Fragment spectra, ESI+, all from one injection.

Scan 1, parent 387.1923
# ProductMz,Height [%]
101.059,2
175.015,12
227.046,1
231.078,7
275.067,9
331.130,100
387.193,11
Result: Neutral losses: C4H8 to 331.130. Candidate ion formulas, none certain: C19H32O6P+, score 0.55; C24H28NaO3+, score 0.09. Under C19H32O6P+: fragments: 331.130 C15H24O6P+, 275.067 C11H16O6P+, 231.078 C10H16O4P+, 175.015 C6H8O4P+. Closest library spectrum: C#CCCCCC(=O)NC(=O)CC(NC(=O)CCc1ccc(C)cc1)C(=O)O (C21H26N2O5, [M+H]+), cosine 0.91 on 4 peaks; too weak to name it. It comes off at 9.8 min.

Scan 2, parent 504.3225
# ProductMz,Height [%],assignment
128.953,2,
142.938,1,
160.817,1,
161.115,1,
179.096,2,
241.294,2,
265.161,1,
319.109,9,C17H20O4P+ loss of C12H27N
331.119,1,
360.855,2,
375.171,100,C21H28O4P+ loss of C8H19N
415.243,2,
431.233,71,C25H36O4P+ loss of C4H11N
487.296,20,C29H44O4P+ loss of NH3
Result: Ion formula probably C29H47NO4P+. It comes off at 9.8 min.
Ranked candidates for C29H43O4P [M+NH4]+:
CC(C)(C)c1cc2c(c(C(C)(C)C)c1)OP(=O)(O)Oc1c(cc(C(C)(C)C)cc1C(C)(C)C)C2, p=0.47
not listed, p=0.53

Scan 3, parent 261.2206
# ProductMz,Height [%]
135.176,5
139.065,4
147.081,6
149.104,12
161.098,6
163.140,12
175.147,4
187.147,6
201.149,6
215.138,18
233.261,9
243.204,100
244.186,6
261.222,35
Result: Ion formula probably C18H29O+. A better scan would help confirm this. Some main peaks are unassigned, so the spectrum may be mixed. It comes off at 9.9 min.

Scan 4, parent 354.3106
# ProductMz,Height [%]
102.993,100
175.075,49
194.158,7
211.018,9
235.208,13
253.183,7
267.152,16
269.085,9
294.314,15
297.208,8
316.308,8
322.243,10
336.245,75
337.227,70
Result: Reads as siloxane background ion. A better scan would help confirm this. It comes off at 9.9 min.

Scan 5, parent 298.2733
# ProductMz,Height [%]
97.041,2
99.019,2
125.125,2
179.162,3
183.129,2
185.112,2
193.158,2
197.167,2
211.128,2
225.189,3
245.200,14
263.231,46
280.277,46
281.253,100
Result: Composition C18H36NO2+; not identified further. Some main peaks are unassigned, so the spectrum may be mixed. It comes off at 9.9 min.

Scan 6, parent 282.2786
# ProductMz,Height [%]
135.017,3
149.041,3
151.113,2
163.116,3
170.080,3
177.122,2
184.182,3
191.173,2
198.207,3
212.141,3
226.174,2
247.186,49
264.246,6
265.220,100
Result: Ion formula probably C18H36NO+. Some main peaks are unassigned, so the spectrum may be mixed. It comes off at 10.0 min.

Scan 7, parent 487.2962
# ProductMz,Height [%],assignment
100.112,7,
111.865,2,
119.036,2,
128.953,6,
156.986,2,
230.010,2,
263.045,2,
298.033,2,
319.109,20,C17H20O4P+ loss of C12H24
340.148,2,
358.970,2,
375.172,100,C21H28O4P+ loss of C8H16
431.233,16,C25H36O4P+ loss of C4H8
450.203,2,
Result: [M+H]+ of C29H43O4P; best candidate, uncertain: CC(C)(C)c1cc2c(c(C(C)(C)C)c1)OP(=O)(O)Oc1c(cc(C(C)(C)C)cc1C(C)(C)C)C2. Likely class: Organic phosphoric acids and derivatives. It comes off at 10.1 min.
Ranked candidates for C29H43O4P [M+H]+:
CC(C)(C)c1cc2c(c(C(C)(C)C)c1)OP(=O)(O)Oc1c(cc(C(C)(C)C)cc1C(C)(C)C)C2, p=0.52
CC(C)(C)c1ccc2c(C(C)(C)C)c1Cc1c(C(C)(C)C)ccc(c1C(C)(C)C)OP(=O)(O)O2, p=0.04
COP1(=O)Oc2c(cc(C(C)(C)C)cc2C(C)(C)C)-c2cc(C(C)(C)C)cc(C(C)(C)C)c2O1, p=0.04
CC(C)(C)c1cc2c(c(C(C)(C)C)c1)Cc1c(cc(C(C)(C)C)cc1C(C)(C)C)OP(=O)(O)O2, p=0.04
not listed, p=0.36

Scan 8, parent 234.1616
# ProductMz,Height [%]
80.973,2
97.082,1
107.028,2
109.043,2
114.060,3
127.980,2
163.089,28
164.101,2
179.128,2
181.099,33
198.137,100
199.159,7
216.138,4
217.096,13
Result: Ion formula probably C12H25ClNO+. A better scan would help confirm this. It comes off at 10.3 min.

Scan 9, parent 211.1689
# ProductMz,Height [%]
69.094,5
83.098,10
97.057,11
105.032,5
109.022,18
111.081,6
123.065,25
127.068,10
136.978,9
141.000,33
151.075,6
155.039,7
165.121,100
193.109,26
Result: Ion formula probably C13H23O2+. A better scan would help confirm this. Some main peaks are unassigned, so the spectrum may be mixed. It comes off at 10.4 min.

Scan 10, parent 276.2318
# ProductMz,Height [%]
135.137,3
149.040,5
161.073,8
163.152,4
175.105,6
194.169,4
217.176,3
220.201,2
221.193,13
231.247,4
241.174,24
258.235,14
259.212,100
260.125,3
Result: Composition C18H30NO+; not identified further. This ion alone may not settle the call. Some main peaks are unassigned, so the spectrum may be mixed. It comes off at 10.5 min.

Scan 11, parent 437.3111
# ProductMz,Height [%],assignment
98.984,1,
128.954,1,
207.111,1,
308.196,86,C16H26N3O3+ loss of C7H15NO
374.243,54,C21H32N3O3+ loss of C2H9NO
392.254,100,C21H34N3O4+ loss of C2H7N
409.273,1,
Result: Ion formula probably C23H41N4O4+. It comes off at 10.5 min.

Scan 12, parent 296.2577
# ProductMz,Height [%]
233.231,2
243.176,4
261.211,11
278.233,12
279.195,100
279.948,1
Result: Ion formula probably C18H34NO2+. Some main peaks are unassigned, so the spectrum may be mixed. It comes off at 10.6 min.

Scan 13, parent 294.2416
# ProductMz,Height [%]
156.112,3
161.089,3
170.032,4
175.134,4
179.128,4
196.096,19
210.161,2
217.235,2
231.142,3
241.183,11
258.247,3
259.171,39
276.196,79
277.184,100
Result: Ion formula probably C18H32NO2+. A better scan would help confirm this. Some main peaks are unassigned, so the spectrum may be mixed. It comes off at 10.6 min.

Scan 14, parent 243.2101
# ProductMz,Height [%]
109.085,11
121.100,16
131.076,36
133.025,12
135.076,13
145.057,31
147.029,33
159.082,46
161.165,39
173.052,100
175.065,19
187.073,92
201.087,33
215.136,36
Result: Composition C18H27+; not identified further. A better scan would help confirm this. Some main peaks are unassigned, so the spectrum may be mixed. It comes off at 10.6 min.

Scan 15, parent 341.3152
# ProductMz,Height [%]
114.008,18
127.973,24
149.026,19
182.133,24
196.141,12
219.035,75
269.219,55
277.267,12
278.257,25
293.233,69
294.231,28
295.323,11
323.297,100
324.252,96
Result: Ion formula probably C20H41N2O2+. A better scan would help confirm this. Some main peaks are unassigned, so the spectrum may be mixed. It comes off at 10.7 min.

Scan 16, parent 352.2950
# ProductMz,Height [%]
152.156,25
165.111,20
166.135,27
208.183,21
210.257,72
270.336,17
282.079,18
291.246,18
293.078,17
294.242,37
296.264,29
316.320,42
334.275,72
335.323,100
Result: Ion formula probably C20H38N3O2+. A better scan would help confirm this. It comes off at 10.8 min.

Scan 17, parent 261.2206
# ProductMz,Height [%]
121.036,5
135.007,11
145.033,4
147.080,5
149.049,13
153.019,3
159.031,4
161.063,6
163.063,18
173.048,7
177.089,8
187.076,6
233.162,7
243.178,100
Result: Ion formula probably C18H29O+. A better scan would help confirm this. Some main peaks are unassigned, so the spectrum may be mixed. It comes off at 10.8 min.

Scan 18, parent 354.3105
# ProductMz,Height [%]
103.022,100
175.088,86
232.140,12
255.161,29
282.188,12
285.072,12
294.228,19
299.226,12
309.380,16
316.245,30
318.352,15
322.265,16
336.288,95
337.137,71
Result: Reads as siloxane background ion. A better scan would help confirm this. It comes off at 10.8 min.

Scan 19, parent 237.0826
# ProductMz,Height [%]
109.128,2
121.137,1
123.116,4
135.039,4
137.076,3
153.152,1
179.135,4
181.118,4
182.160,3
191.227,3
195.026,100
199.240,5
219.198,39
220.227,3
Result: Likely calcium adduct ion: CaC8H21O3S+. A better scan would help confirm this. It comes off at 10.9 min.

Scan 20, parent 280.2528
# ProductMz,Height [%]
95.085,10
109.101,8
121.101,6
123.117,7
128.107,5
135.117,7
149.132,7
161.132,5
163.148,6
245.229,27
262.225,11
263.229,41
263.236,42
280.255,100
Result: Unknown. It comes off at 10.9 min.

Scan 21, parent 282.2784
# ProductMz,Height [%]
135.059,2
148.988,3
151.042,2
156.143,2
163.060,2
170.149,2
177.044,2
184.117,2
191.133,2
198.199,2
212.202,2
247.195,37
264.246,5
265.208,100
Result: Composition C18H36NO+; not identified further. A better scan would help confirm this. Some main peaks are unassigned, so the spectrum may be mixed. It comes off at 11.0 min.

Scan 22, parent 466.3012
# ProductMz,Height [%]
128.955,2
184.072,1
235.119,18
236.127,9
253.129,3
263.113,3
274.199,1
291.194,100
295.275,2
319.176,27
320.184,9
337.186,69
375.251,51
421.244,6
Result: Unassigned. It comes off at 11.0 min.

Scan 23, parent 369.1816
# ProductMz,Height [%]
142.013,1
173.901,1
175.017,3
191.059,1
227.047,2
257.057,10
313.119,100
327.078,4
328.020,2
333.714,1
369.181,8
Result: Ion formula probably C21H25N2O4+. It comes off at 11.0 min.

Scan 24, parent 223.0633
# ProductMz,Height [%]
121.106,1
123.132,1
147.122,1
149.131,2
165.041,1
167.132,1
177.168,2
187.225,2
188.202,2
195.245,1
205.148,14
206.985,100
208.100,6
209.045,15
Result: Reads as siloxane background ion. A better scan would help confirm this. It comes off at 11.0 min.

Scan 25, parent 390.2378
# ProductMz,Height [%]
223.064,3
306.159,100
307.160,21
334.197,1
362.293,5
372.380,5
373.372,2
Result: Candidate ion formulas, none certain: C21H32N3O4+, score 0.10. It comes off at 11.2 min.

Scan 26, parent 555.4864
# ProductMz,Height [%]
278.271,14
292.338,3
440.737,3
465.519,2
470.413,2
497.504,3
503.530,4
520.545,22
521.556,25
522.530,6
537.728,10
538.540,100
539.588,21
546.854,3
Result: Ion formula probably C36H63N2O2+. A better scan would help confirm this. Some main peaks are unassigned, so the spectrum may be mixed. It comes off at 11.2 min.

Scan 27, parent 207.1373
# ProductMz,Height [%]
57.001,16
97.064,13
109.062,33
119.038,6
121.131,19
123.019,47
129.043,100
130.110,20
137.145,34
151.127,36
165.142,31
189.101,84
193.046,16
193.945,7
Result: Composition C13H19O2+; not identified further. A better scan would help confirm this. Some main peaks are unassigned, so the spectrum may be mixed. It comes off at 11.2 min.

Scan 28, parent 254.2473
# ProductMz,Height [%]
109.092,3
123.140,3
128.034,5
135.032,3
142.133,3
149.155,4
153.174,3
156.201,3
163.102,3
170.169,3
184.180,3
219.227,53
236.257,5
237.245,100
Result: Tentatively the lipid FA 16:1 amide (C16H31NO, [M+H]+). A better scan would help confirm this. It comes off at 11.3 min.

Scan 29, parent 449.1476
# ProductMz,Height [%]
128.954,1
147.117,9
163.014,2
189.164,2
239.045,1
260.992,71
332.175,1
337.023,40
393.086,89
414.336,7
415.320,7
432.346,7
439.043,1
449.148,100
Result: Neutral losses: C4H8 to 393.086. Fragments with one fitting formula: 147.117 C11H15+. It comes off at 11.3 min.

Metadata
Source: Homo sapiens
Instrument: LTQ Orbitrap Velos
Time: 12 hours
Treatment: MERS-CoV delta35 mutant infection
Method: lipidomics, positive mode
Material: Calu-3 2B4 cells
Project: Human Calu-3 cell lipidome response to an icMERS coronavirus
